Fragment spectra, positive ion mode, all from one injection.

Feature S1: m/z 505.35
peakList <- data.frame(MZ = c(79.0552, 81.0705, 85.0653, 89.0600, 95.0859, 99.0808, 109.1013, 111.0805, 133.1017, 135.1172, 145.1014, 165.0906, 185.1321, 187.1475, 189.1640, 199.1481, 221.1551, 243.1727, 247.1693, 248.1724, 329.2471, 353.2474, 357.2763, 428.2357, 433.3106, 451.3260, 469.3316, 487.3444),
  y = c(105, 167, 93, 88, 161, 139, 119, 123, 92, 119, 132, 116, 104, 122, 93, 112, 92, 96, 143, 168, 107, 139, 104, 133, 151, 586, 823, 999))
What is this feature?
Low-mass fragments fit 145.1014 C11H13+, 135.1172 C10H15+, 133.1017 C10H13+, 111.0805 C7H11O+, 109.1013 C8H13+, 99.0808 C6H11O+, 95.0859 C7H11+, 89.0600 C4H9O2+, 85.0653 C5H9O+, 81.0705 C6H9+. Elutes at 6.2 min.

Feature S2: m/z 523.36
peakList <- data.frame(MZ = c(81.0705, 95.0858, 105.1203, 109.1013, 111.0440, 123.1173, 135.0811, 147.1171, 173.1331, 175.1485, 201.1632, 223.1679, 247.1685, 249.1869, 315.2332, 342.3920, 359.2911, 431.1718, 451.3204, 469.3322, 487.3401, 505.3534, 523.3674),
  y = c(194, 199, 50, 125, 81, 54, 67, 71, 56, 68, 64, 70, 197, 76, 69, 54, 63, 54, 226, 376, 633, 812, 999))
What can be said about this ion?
Low-mass fragments fit 173.1331 C13H17+, 147.1171 C11H15+, 135.0811 C9H11O+, 123.1173 C9H15+, 111.0440 C6H7O2+, 109.1013 C8H13+, 95.0858 C7H11+, 81.0705 C6H9+. Elutes at 6.2 min.

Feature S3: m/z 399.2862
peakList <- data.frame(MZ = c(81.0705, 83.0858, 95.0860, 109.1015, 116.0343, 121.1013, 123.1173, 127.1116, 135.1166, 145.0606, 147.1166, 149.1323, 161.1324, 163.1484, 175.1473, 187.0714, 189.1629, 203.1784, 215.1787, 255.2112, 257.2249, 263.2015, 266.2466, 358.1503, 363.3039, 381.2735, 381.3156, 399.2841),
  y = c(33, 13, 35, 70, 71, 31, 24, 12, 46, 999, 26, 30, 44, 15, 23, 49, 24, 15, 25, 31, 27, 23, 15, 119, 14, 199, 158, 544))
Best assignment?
Low-mass fragments fit 145.0606 C5H9N2O3+, 116.0343 C4H6NO3+, 109.1015 C8H13+. Elutes at 6.3 min.

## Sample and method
Species: Homo sapiens
Mass spectrometer: Q Exactive
Method: Q Exactive
Material: feces
Study: AMG SeedGrant
Keywords: fecal, American gut, uk gut
Repository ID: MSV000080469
